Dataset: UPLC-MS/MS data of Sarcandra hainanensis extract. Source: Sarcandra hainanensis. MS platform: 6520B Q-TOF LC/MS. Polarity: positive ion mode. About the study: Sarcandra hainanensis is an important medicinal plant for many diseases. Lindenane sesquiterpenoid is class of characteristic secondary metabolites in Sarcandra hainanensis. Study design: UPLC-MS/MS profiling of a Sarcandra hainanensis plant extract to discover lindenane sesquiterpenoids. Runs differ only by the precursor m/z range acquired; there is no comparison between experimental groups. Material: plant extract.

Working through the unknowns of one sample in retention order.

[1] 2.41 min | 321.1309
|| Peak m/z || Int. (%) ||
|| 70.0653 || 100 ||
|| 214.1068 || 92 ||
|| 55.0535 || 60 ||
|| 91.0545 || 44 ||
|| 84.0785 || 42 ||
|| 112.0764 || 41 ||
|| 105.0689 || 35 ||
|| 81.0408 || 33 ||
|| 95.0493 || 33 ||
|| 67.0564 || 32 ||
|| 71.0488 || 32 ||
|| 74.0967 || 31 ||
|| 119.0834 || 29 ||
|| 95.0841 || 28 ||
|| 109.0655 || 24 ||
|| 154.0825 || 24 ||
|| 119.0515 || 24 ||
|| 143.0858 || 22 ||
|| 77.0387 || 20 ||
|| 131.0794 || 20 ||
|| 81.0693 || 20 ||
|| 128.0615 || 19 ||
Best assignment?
Low-mass fragments fit 143.0858 C11H11+, 112.0764 C6H10NO+, 109.0655 C7H9O+, 91.0545 C7H7+, 77.0387 C6H5+, 74.0967 C4H12N+, 70.0653 C4H8N+, 55.0535 C4H7+. Possible markers: 91.0545 (benzyl or tropylium), 70.0653 (proline immonium).

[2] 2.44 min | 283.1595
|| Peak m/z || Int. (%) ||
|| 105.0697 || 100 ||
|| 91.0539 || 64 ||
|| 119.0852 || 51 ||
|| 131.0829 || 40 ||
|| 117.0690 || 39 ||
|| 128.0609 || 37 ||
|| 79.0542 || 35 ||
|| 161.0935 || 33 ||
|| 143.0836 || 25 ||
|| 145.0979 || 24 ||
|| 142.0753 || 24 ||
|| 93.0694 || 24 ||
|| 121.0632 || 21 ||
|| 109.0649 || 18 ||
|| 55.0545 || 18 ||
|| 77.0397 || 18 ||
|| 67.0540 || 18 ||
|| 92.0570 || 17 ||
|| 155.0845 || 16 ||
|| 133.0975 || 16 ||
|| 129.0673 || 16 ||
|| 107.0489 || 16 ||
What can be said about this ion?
Low-mass fragments fit 119.0852 C9H11+, 105.0697 C8H9+, 93.0694 C7H9+, 91.0539 C7H7+, 79.0542 C6H7+, 67.0540 C5H7+, 55.0545 C4H7+. Possible markers: 91.0539 (benzyl or tropylium).

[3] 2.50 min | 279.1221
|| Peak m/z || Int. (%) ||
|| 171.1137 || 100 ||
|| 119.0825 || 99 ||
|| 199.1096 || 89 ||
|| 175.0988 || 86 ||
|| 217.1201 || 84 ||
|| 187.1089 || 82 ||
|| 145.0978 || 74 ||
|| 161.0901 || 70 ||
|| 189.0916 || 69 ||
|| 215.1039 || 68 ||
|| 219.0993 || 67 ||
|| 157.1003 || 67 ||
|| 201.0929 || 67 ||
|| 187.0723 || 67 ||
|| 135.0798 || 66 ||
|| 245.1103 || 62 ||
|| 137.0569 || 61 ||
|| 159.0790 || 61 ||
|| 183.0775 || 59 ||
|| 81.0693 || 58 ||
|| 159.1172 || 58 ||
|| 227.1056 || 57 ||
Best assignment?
The ion is C15H19O5+.

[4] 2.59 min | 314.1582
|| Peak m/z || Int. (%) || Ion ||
|| 205.0686 || 100 || C8H13O6+ (C7H11N lost) ||
|| 261.1111 || 96 || C15H17O4+ (2 H2O + NH3 lost) ||
|| 201.0911 || 80 || C13H13O2+ (C2H11NO4 lost) ||
|| 215.1063 || 76 || C14H15O2+ (CH9NO4 lost) ||
|| 189.1187 || 73 ||  ||
|| 219.1030 || 71 ||  ||
|| 217.1160 || 67 ||  ||
|| 177.0889 || 66 || C11H13O2+ (C4H11NO4 lost) ||
|| 233.1129 || 62 ||  ||
|| 279.1238 || 60 || C15H19O5+ (H2O + NH3 lost) ||
|| 133.0612 || 59 ||  ||
|| 203.0669 || 56 ||  ||
|| 175.0737 || 54 ||  ||
|| 107.0847 || 53 || C8H11+ ||
|| 147.0799 || 51 || C10H11O+ (C5H13NO5 lost) ||
|| 83.0488 || 46 || C5H7O+ ||
|| 151.0382 || 46 || C8H7O3+ (C7H17NO3 lost) ||
|| 119.0836 || 45 || C9H11+ (C6H13NO6 lost) ||
|| 243.0971 || 44 ||  ||
|| 99.0400 || 44 ||  ||
|| 159.1111 || 43 ||  ||
|| 284.1250 || 43 ||  ||
Which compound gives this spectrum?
Ion formula probably C15H24NO6+.

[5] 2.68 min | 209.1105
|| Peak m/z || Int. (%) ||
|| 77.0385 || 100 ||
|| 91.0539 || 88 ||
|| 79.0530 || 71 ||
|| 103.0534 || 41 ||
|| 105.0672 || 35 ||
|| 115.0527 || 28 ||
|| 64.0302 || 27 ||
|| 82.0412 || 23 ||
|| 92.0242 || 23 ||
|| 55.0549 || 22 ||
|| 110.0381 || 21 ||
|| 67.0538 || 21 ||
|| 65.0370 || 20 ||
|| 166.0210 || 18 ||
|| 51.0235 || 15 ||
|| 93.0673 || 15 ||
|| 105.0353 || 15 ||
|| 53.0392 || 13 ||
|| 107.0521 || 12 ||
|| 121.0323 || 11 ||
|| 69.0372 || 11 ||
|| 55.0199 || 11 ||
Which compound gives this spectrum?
Low-mass fragments fit 91.0539 C7H7+, 77.0385 C6H5+, 55.0549 C4H7+, 53.0392 C4H5+, 51.0235 C4H3+. Possible markers: 91.0539 (benzyl or tropylium). Tentative formulas, best first: C11H17N2S+ 0.14.

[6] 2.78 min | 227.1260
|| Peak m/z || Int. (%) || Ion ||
|| 91.0542 || 100 || C7H7+ (C5H12O4 lost) ||
|| 79.0537 || 81 || C6H7+ (C6H12O4 lost) ||
|| 77.0389 || 73 || C6H5+ (C6H14O4 lost) ||
|| 105.0695 || 67 || C8H9+ (C4H10O4 lost) ||
|| 65.0384 || 65 || C5H5+ (C7H14O4 lost) ||
|| 67.0545 || 55 || C5H7+ (C7H12O4 lost) ||
|| 69.0323 || 50 || C4H5O+ (C8H14O3 lost) ||
|| 55.0180 || 47 || C3H3O+ (C9H16O3 lost) ||
|| 55.0541 || 41 || C4H7+ (C8H12O4 lost) ||
|| 93.0721 || 39 ||  ||
|| 121.0620 || 37 ||  ||
|| 95.0866 || 35 ||  ||
|| 81.0710 || 31 || C6H9+ (C6H10O4 lost) ||
|| 53.0386 || 25 || C4H5+ (C8H14O4 lost) ||
|| 129.0722 || 22 ||  ||
|| 93.0286 || 20 ||  ||
|| 80.0574 || 20 ||  ||
|| 123.0429 || 20 || C7H7O2+ (C5H12O2 lost) ||
|| 103.0518 || 19 ||  ||
|| 128.0615 || 18 ||  ||
|| 94.0414 || 18 ||  ||
|| 124.0462 || 17 ||  ||
Identity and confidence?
Ion C12H19O4+, likely [M+H]+ of C12H18O4; structure open.

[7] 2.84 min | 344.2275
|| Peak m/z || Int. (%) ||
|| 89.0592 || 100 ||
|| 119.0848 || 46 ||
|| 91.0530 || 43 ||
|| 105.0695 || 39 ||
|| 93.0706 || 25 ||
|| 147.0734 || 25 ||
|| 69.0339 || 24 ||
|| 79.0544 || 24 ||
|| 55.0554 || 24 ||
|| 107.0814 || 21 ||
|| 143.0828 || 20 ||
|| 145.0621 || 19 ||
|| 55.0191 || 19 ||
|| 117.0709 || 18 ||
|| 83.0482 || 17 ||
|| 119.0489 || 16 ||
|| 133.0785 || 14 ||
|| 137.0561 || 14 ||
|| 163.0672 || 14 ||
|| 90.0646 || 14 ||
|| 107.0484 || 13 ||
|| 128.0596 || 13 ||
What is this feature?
Low-mass fragments fit 105.0695 C8H9+, 93.0706 C7H9+, 89.0592 C4H9O2+, 79.0544 C6H7+, 55.0554 C4H7+, 55.0191 C3H3O+. Possible markers: 89.0592 (polyethylene glycol unit).

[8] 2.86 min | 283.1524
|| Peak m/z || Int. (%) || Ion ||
|| 91.0536 || 100 || C7H7+ (C8H16O5 lost) ||
|| 105.0675 || 65 ||  ||
|| 93.0667 || 55 ||  ||
|| 117.0685 || 54 || C9H9+ (C6H14O5 lost) ||
|| 79.0560 || 49 ||  ||
|| 119.0834 || 44 ||  ||
|| 121.0646 || 41 || C8H9O+ (C7H14O4 lost) ||
|| 145.0969 || 35 ||  ||
|| 135.0797 || 32 || C9H11O+ (C6H12O4 lost) ||
|| 128.0589 || 32 ||  ||
|| 107.0854 || 32 || C8H11+ (C7H12O5 lost) ||
|| 67.0539 || 32 || C5H7+ ||
|| 69.0336 || 28 || C4H5O+ ||
|| 77.0387 || 26 || C6H5+ ||
|| 81.0694 || 25 || C6H9+ ||
|| 133.0990 || 25 ||  ||
|| 143.0854 || 25 || C11H11+ (C4H12O5 lost) ||
|| 131.0855 || 24 ||  ||
|| 109.0647 || 23 || C7H9O+ (C8H14O4 lost) ||
|| 65.0392 || 23 || C5H5+ ||
|| 129.0693 || 22 ||  ||
|| 145.0640 || 22 || C10H9O+ (C5H14O4 lost) ||
Identity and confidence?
Likely artemisinin, CC1CCC2C(C)C(=O)OC3OC4(C)CCC1C32OO4 or a close isomer (C15H22O5, [M+H]+).
Chance of each structure for C15H22O5 [M+H]+: artemisinin, CC1CCC2C(C)C(=O)OC3OC4(C)CCC1C32OO4, p=22%; CC1CCC2C(C)C(=O)OC3OC(C)C4CC1C32OO4, p=5%; not listed, p=73%

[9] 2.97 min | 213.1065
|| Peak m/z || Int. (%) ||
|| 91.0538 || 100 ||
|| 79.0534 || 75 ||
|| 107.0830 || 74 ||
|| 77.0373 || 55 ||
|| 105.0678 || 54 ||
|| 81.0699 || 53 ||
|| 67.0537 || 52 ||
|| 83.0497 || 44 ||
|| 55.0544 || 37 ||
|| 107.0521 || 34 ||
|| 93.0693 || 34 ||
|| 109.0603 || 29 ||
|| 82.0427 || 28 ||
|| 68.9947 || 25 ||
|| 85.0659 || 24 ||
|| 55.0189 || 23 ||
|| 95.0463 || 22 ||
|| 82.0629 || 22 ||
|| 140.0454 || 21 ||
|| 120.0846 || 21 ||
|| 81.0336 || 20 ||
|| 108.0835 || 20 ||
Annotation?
Low-mass fragments fit 91.0538 C7H7+, 85.0659 C5H9O+, 81.0699 C6H9+, 55.0544 C4H7+, 55.0189 C3H3O+. Possible markers: 91.0538 (benzyl or tropylium).

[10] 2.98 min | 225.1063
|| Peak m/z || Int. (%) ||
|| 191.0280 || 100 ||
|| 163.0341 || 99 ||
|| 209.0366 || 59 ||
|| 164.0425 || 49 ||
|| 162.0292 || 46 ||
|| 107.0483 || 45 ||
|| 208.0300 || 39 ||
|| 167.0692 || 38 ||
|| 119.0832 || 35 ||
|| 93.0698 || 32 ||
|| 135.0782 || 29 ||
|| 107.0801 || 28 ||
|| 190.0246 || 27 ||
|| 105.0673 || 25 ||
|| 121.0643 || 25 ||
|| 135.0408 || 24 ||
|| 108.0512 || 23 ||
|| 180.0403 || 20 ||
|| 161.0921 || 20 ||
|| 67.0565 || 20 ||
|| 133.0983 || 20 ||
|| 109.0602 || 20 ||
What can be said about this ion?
Low-mass fragments fit 107.0801 C3H11N2O2+, 93.0698 C7H9+.

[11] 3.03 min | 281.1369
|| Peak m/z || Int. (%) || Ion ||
|| 105.0691 || 100 || C8H9+ (C7H12O5 lost) ||
|| 131.0841 || 64 ||  ||
|| 159.0782 || 60 || C11H11O+ (C4H10O4 lost) ||
|| 123.0794 || 48 || C8H11O+ (C7H10O4 lost) ||
|| 157.0977 || 47 ||  ||
|| 135.0816 || 46 ||  ||
|| 121.0653 || 46 || C8H9O+ (C7H12O4 lost) ||
|| 91.0531 || 46 || C7H7+ (C8H14O5 lost) ||
|| 145.0964 || 45 ||  ||
|| 117.0636 || 45 ||  ||
|| 159.1086 || 43 ||  ||
|| 143.0833 || 43 || C11H11+ (C4H10O5 lost) ||
|| 121.0973 || 39 ||  ||
|| 93.0692 || 39 || C7H9+ (C8H12O5 lost) ||
|| 128.0590 || 39 ||  ||
|| 119.0848 || 38 || C9H11+ (C6H10O5 lost) ||
|| 147.0821 || 38 ||  ||
|| 95.0860 || 38 || C7H11+ (C8H10O5 lost) ||
|| 133.0978 || 36 ||  ||
|| 147.1091 || 33 ||  ||
|| 161.1001 || 33 ||  ||
|| 155.0837 || 32 || C12H11+ (C3H10O5 lost) ||
What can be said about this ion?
Ion C15H21O5+, likely [M+H]+ of C15H20O5; structure open.

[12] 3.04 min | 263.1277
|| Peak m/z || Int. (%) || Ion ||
|| 123.0797 || 100 || C8H11O+ (C7H8O3 lost) ||
|| 165.0903 || 19 || C10H13O2+ (C5H6O2 lost) ||
|| 159.0791 || 10 || C11H11O+ (C4H8O3 lost) ||
|| 203.1057 || 9 || C13H15O2+ (C2H4O2 lost) ||
|| 199.1133 || 8 ||  ||
|| 119.0848 || 8 || C9H11+ (C6H8O4 lost) ||
|| 95.0843 || 7 || C7H11+ (C8H8O4 lost) ||
|| 93.0698 || 7 || C7H9+ (C8H10O4 lost) ||
|| 161.0961 || 7 || C11H13O+ (C4H6O3 lost) ||
|| 145.0945 || 7 ||  ||
|| 157.0963 || 6 ||  ||
|| 107.0852 || 6 || C8H11+ (C7H8O4 lost) ||
|| 105.0681 || 6 || C8H9+ (C7H10O4 lost) ||
|| 137.0560 || 6 ||  ||
|| 131.0858 || 6 ||  ||
|| 171.1127 || 6 ||  ||
|| 124.0766 || 5 ||  ||
|| 159.1090 || 5 ||  ||
|| 227.1087 || 5 ||  ||
|| 147.0766 || 5 ||  ||
|| 156.0966 || 4 ||  ||
|| 173.1288 || 4 ||  ||
Identity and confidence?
Ion C15H19O4+, likely [M+H]+ of C15H18O4; structure open.

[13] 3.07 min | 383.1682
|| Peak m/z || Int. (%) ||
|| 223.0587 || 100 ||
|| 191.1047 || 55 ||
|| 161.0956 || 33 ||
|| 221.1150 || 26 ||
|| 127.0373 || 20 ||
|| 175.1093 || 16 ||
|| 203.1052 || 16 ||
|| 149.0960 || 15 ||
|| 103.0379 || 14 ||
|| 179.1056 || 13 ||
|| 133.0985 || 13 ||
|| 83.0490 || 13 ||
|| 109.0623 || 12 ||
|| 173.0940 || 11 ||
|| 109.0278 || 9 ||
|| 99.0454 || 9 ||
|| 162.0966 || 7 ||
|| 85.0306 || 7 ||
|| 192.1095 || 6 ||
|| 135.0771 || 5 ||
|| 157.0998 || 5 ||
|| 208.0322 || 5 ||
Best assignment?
Precursor loses C6H10O5 to 221.1150, C6H12O6 to 203.1052. Low-mass fragments fit 103.0379 C4H7O3+.

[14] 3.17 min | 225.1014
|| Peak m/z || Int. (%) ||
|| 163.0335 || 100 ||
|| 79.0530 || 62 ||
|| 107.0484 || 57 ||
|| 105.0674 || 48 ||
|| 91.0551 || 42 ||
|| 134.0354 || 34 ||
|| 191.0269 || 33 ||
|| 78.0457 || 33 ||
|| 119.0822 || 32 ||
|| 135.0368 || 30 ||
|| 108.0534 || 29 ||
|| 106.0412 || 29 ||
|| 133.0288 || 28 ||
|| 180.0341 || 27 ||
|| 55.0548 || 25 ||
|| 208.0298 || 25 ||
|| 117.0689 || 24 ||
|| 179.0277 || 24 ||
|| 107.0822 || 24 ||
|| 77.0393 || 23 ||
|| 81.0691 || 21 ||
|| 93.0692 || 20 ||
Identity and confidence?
Low-mass fragments fit 55.0548 C4H7+.

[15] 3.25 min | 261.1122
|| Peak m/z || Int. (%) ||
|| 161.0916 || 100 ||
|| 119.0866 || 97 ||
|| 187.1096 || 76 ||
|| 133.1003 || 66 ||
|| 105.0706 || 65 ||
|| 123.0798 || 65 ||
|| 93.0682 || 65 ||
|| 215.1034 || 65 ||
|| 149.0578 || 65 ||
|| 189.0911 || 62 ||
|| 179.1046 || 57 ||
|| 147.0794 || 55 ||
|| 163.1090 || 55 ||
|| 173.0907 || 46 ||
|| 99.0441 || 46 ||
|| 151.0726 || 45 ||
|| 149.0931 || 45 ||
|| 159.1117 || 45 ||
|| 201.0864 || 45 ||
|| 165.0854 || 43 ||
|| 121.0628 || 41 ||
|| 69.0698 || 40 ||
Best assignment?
Ion formula probably C15H17O4+.

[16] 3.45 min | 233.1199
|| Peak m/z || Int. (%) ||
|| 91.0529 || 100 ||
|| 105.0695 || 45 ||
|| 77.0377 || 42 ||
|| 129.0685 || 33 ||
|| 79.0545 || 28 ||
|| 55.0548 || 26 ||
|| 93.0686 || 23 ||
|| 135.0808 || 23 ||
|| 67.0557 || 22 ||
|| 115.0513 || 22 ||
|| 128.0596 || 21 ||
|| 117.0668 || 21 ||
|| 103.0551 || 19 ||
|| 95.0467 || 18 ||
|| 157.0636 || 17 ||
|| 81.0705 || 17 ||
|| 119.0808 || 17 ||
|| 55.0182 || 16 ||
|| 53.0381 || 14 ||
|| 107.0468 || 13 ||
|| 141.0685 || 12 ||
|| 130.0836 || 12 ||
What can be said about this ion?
Low-mass fragments fit 81.0705 C6H9+, 55.0548 C4H7+, 55.0182 C3H3O+.

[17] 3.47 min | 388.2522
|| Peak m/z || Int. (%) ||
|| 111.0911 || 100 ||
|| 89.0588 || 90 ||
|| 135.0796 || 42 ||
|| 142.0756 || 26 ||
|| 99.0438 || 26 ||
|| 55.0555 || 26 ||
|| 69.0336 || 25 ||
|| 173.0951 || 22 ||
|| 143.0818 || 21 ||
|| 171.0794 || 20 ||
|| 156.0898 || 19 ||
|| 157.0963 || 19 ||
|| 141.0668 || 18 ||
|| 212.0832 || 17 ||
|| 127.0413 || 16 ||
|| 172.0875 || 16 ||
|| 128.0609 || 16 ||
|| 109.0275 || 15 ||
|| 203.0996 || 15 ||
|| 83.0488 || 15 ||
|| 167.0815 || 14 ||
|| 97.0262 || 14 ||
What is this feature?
Low-mass fragments fit 111.0911 C6H11N2+, 89.0588 C4H9O2+. Possible markers: 89.0588 (polyethylene glycol unit).

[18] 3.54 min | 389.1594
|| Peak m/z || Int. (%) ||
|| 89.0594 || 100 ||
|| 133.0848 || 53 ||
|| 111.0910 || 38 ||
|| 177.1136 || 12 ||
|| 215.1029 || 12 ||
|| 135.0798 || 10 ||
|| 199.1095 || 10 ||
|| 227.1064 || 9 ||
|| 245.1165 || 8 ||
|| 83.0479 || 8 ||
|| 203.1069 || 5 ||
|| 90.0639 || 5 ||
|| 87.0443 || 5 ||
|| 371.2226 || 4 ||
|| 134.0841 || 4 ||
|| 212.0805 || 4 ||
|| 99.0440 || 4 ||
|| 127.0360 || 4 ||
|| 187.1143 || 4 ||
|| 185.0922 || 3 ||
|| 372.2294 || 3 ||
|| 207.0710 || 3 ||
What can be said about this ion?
Low-mass fragments fit 89.0594 C4H9O2+, 87.0443 C4H7O2+. Possible markers: 89.0594 (polyethylene glycol unit).

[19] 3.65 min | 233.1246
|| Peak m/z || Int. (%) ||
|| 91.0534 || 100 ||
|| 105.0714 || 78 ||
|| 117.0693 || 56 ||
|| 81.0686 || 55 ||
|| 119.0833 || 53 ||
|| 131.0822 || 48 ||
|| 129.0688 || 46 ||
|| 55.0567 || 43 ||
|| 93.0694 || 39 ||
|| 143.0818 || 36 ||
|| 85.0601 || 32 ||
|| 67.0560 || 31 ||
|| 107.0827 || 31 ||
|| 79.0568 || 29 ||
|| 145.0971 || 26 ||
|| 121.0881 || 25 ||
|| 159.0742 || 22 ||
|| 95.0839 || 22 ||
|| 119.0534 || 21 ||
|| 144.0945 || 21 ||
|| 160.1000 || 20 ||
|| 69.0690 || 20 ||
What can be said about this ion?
Low-mass fragments fit 93.0694 C7H9+, 69.0690 C5H9+.

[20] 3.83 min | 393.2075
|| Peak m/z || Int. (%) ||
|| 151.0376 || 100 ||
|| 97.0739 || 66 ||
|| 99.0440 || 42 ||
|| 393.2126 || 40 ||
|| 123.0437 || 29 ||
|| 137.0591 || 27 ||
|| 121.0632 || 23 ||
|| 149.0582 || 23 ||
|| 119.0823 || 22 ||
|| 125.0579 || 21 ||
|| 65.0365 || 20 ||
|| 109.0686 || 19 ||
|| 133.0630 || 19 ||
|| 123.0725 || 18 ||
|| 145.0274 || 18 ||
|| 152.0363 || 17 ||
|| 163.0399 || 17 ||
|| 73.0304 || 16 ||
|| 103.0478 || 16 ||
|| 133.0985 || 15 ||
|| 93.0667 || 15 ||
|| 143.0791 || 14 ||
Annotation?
No confident match or formula.

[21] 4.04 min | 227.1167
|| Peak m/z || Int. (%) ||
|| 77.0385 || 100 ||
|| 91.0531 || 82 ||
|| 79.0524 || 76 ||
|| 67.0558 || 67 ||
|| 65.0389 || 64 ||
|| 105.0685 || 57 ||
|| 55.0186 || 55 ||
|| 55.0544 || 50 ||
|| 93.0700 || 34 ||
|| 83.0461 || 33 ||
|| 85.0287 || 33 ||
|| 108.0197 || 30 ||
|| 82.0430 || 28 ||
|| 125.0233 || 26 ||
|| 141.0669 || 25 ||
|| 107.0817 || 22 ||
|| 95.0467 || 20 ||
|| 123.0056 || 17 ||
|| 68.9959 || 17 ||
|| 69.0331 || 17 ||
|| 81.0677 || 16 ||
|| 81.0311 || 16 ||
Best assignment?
Low-mass fragments fit 93.0700 C7H9+, 77.0385 C6H5+, 65.0389 C5H5+, 55.0544 C4H7+, 55.0186 C3H3O+.

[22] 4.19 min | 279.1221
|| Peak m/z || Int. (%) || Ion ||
|| 215.1048 || 100 || C14H15O2+ (CH2O2 + H2O lost) ||
|| 175.0743 || 94 || C11H11O2+ (C4H8O3 lost) ||
|| 201.0894 || 75 || C13H13O2+ (C2H6O3 lost) ||
|| 187.1087 || 66 ||  ||
|| 99.0446 || 65 || C5H7O2+ (C10H12O3 lost) ||
|| 199.1105 || 63 || C14H15O+ (CH4O4 lost) ||
|| 171.1127 || 62 ||  ||
|| 217.1207 || 62 || C14H17O2+ (CH2O3 lost) ||
|| 69.0333 || 51 || C4H5O+ ||
|| 173.0935 || 50 ||  ||
|| 243.1050 || 49 ||  ||
|| 175.1044 || 49 ||  ||
|| 119.0833 || 48 ||  ||
|| 159.0784 || 47 || C11H11O+ (C4H8O4 lost) ||
|| 161.0914 || 46 ||  ||
|| 157.0967 || 46 ||  ||
|| 159.1141 || 44 ||  ||
|| 147.0806 || 43 || C10H11O+ (C5H8O4 lost) ||
|| 145.0984 || 43 ||  ||
|| 105.0706 || 43 || C8H9+ (C7H10O5 lost) ||
|| 245.1135 || 41 ||  ||
|| 107.0856 || 41 || C8H11+ (C7H8O5 lost) ||
What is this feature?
Ion C15H19O5+, likely [M+H]+ of C15H18O5; structure open.
